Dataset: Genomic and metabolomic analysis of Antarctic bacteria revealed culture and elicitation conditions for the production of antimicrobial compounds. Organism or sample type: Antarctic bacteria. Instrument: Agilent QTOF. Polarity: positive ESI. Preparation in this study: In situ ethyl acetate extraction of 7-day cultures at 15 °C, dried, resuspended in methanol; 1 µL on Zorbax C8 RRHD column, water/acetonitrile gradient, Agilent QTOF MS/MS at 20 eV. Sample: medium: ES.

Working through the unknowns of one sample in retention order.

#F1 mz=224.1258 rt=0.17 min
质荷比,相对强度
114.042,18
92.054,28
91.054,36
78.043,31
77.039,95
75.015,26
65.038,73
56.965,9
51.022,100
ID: The ion is C12H18NO3+. This scan alone may not settle the call.
Peak assignments: m/z 91.054 C7H7+ loss of C5H11NO3 | m/z 77.039 C6H5+ loss of C6H13NO3 | m/z 65.038 C5H5+ loss of C7H13NO3 | m/z 51.022 C4H3+ loss of C8H15NO3

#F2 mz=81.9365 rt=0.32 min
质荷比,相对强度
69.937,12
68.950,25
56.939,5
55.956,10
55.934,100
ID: Reads as inorganic or metal-containing ion.

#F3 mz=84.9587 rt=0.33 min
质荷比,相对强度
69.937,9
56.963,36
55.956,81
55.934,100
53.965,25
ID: Reads as inorganic or metal-containing ion.

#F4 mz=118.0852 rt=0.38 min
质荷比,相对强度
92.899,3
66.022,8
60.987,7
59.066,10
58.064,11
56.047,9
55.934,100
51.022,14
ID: The ion is C5H12NO2+. This scan alone may not settle the call. Some main peaks are unassigned, so the spectrum may be mixed.

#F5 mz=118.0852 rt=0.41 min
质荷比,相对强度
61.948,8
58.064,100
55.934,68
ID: The ion is C5H12NO2+.
Peak assignments: m/z 58.064 C3H8N+ loss of C2H4O2

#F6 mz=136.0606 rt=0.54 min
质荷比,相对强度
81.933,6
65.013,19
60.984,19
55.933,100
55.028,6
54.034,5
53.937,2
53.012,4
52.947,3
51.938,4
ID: Best ion formula, uncertain: C5H6N5+. Some main peaks are unassigned, so the spectrum may be mixed.

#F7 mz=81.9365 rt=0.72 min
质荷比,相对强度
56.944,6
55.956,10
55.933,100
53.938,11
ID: Reads as inorganic or metal-containing ion.

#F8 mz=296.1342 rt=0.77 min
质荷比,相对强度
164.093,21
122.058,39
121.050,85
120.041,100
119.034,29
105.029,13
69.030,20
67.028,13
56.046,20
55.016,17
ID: [M+H]+ of C12H17N5O4, probably N6,N6-Dimethyladenosine, CN(C)c1ncnc2c1ncn2C1OC(CO)C(O)C1O. This scan alone may not settle the call.
Peak assignments: m/z 164.093 C7H10N5+ (piece *n1cnc2c(N(C)C)ncnc21) | m/z 105.029 C2H5N2O3+ loss of C10H13N3O | m/z 67.028 C3H3N2+
Chance of each structure for C12H17N5O4 [M+H]+: N6,N6-Dimethyladenosine, CN(C)c1ncnc2c1ncn2C1OC(CO)C(O)C1O, p=0.72 | CN(C)c1ncnc2c1cnn2C1OC(CO)C(O)C1O, p=0.04 | none of these, p=0.24

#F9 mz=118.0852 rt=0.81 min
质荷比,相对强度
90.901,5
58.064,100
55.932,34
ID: The ion is C5H12NO2+. Class: Carboxylic acids and derivatives.
Peak assignments: m/z 58.064 C3H8N+ loss of C2H4O2

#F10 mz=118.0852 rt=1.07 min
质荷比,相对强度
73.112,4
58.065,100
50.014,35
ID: Best ion formula, uncertain: C5H12NO2+.
Peak assignments: m/z 58.065 C3H8N+ loss of C2H4O2

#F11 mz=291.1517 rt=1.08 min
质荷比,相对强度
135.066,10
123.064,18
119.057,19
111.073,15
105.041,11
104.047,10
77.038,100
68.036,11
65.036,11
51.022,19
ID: No annotation.

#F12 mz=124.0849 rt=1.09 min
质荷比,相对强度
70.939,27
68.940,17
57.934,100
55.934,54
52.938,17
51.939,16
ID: Reads as inorganic or metal-containing ion.

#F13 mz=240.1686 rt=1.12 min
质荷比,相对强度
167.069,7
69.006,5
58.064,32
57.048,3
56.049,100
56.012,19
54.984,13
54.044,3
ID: Best ion formula, uncertain: C12H22N3O2+. This scan alone may not settle the call.
Peak assignments: m/z 58.064 C3H8N+ loss of C9H14N2O2 | m/z 56.049 C3H6N+ loss of C9H16N2O2 | m/z 56.012 C2H2NO+ loss of C10H20N2O

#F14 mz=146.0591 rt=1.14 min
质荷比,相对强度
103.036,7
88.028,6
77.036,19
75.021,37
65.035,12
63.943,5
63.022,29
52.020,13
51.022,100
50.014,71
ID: The ion is C9H8NO+. This scan alone may not settle the call.
Peak assignments: m/z 63.022 C5H3+ loss of C4H5NO | m/z 51.022 C4H3+ loss of C5H5NO

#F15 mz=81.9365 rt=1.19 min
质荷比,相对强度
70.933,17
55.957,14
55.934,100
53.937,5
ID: Reads as inorganic or metal-containing ion.
